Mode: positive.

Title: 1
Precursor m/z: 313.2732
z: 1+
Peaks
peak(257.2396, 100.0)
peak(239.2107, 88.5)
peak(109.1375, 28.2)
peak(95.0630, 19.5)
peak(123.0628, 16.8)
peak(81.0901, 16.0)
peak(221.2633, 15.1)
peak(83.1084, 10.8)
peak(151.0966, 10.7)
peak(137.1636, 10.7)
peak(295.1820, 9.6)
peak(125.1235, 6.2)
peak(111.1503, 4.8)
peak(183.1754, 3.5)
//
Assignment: The ion is C19H37O3+. This scan alone may not settle the call. Much of the strong signal is not assigned to this ion. Retention time: 60.9 min.

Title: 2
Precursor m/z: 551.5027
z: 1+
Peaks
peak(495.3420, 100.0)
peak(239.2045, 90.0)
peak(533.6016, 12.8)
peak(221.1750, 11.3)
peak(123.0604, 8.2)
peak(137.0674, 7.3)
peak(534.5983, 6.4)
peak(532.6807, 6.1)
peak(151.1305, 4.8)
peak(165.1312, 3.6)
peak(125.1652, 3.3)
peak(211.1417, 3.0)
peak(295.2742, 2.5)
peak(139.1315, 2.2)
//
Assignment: The ion is C35H67O4+. This scan alone may not settle the call. Retention time: 60.8 min.

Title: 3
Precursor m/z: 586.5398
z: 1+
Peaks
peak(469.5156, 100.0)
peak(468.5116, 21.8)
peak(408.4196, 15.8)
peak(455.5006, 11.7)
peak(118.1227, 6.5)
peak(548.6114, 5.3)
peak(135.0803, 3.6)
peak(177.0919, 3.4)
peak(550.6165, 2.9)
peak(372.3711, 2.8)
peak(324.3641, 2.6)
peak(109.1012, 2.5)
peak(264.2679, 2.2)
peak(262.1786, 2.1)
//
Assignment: Best ion formula, uncertain: C35H72NO5+. This scan alone may not settle the call. Retention time: 60.7 min.

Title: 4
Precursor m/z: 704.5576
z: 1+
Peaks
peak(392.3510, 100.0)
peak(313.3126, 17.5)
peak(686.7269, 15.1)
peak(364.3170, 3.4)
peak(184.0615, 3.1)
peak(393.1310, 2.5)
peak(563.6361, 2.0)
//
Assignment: Lipid PE O-34:1 (C39H78NO7P, [M+H]+); chains and positions are not fixed. This scan alone may not settle the call. (p = 0.93). Retention time: 60.6 min.
Annotated peaks: 392.3510: C25H46NO2+

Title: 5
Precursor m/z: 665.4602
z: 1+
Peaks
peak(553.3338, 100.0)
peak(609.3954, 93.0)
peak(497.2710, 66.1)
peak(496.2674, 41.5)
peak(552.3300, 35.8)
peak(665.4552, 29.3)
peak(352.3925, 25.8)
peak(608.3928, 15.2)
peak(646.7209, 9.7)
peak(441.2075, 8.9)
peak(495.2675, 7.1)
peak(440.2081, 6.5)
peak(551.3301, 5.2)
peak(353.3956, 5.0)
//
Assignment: Best ion formula, uncertain: C42H64O4P+. The selected precursor is its M+2 isotope peak. Retention time: 60.4 min.

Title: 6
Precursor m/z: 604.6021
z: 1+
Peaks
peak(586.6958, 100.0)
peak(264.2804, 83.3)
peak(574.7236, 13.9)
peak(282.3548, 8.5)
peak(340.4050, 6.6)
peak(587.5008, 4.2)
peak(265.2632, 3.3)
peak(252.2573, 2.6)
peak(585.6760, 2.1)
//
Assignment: The ion is C40H78NO2+. This scan alone may not settle the call. Much of the strong signal is not assigned to this ion. Retention time: 61.2 min.

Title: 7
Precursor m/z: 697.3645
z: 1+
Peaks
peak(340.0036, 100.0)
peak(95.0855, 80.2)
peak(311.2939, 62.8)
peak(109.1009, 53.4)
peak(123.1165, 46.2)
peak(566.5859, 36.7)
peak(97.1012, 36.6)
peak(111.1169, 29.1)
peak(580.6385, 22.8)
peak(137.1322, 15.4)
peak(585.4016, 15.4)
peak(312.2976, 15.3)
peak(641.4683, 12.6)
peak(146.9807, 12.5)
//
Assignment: Fragments with one fitting formula: 137.1322 C10H17+, 123.1165 C9H15+, 111.1169 C8H15+, 109.1009 C8H13+, 97.1012 C7H13+, 95.0855 C7H11+. Formula: undetermined. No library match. Retention time: 60.1 min.

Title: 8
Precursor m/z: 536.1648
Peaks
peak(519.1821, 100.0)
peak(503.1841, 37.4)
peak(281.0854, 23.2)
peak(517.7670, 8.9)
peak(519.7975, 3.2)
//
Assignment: Reads as siloxane background ion. This scan alone may not settle the call. (p = 0.93). Retention time: 60.3 min.

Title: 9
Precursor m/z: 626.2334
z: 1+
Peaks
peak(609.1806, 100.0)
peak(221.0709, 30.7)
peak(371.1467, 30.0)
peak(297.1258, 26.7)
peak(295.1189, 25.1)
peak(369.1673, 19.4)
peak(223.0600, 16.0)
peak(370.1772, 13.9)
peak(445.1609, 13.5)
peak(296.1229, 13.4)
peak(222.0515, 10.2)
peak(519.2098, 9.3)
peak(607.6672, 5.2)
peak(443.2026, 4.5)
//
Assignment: Reads as siloxane background ion. This scan alone may not settle the call. (p = 0.93). Retention time: 61.3 min.

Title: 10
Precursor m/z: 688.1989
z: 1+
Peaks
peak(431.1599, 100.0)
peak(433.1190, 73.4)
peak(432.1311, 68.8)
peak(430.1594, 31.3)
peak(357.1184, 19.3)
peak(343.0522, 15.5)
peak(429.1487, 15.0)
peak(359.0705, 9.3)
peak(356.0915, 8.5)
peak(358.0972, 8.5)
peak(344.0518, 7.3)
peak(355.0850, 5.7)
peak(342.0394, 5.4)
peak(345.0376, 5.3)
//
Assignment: Candidate ion formulas, none certain: C29H39NO16P+ (93% of fragment height). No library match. Retention time: 60.7 min.

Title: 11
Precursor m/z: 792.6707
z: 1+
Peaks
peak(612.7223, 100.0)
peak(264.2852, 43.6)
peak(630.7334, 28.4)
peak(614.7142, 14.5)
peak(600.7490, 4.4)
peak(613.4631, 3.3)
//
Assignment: The ion is C48H90NO7+. This scan alone may not settle the call. Much of the strong signal is not assigned to this ion. Retention time: 61.2 min.

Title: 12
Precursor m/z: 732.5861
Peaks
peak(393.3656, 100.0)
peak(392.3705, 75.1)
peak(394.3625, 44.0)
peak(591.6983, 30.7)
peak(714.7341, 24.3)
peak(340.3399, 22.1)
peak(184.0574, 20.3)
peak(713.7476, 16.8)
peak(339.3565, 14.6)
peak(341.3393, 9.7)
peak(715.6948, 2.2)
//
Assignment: Best ion formula, uncertain: C41H83NO7P+. This scan alone may not settle the call. Much of the strong signal is not assigned to this ion. Retention time: 60.9 min.

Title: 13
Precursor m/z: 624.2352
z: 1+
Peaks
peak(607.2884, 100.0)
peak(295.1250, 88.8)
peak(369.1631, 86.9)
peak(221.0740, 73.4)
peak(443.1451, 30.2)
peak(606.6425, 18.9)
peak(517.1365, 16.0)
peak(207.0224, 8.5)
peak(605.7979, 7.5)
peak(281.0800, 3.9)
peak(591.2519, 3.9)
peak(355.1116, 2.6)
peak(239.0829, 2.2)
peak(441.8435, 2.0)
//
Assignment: Reads as siloxane background ion. This scan alone may not settle the call. (p = 0.93). Retention time: 61.2 min.

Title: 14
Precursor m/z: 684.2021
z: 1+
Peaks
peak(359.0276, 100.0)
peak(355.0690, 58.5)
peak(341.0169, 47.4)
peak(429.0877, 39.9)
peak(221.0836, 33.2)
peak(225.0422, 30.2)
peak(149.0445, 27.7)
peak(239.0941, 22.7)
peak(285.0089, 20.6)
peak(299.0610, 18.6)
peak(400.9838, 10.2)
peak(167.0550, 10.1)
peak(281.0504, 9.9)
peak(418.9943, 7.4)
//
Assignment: Reads as siloxane background ion. (p = 0.95). Retention time: 60.5 min.

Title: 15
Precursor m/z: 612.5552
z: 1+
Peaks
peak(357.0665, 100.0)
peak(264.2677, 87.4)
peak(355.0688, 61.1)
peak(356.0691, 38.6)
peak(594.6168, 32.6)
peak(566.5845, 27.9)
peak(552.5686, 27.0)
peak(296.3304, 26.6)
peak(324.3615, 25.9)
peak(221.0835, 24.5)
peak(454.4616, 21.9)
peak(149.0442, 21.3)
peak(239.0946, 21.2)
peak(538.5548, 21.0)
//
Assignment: Best ion formula, uncertain: C37H74NO5+. This scan alone may not settle the call. Retention time: 60.9 min.

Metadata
Species: Homo sapiens
MS platform: LTQ Orbitrap Velos
This injection: treatment: mock infection (control); time: 12 h; method: lipidomics LC-MS/MS, HSST3 column, positive mode; material: primary lung fibroblasts
Project: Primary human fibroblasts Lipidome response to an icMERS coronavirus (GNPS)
